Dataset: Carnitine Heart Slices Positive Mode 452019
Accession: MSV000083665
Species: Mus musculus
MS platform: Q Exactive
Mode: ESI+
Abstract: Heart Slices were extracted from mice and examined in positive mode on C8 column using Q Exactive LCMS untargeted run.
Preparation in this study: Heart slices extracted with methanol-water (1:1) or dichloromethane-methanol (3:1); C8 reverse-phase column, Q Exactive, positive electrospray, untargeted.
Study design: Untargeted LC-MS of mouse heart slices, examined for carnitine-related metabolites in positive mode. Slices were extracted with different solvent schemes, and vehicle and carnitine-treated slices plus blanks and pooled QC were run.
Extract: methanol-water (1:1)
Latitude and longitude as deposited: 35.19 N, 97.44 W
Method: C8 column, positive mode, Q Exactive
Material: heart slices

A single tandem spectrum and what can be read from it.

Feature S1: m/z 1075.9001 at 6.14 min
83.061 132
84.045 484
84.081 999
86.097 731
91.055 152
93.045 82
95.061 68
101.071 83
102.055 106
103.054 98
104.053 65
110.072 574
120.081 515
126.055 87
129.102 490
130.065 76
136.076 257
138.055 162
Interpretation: Small ions: 130.065 C9H8N+, 126.055 C6H8NO2+, 120.081 C8H10N+, 110.072 C5H8N3+, 103.054 C8H7+, 102.055 C4H8NO2+, 101.071 C4H9N2O+, 95.061 C5H7N2+, 93.045 C5H5N2+, 91.055 C7H7+, 86.097 C5H12N+, 84.081 C5H10N+, 84.045 C4H6NO+, 83.061 C4H7N2+. Commonly read as 120.081 (phenylalanine immonium), 110.072 (histidine immonium), 91.055 (benzyl or tropylium), though other structures fit.
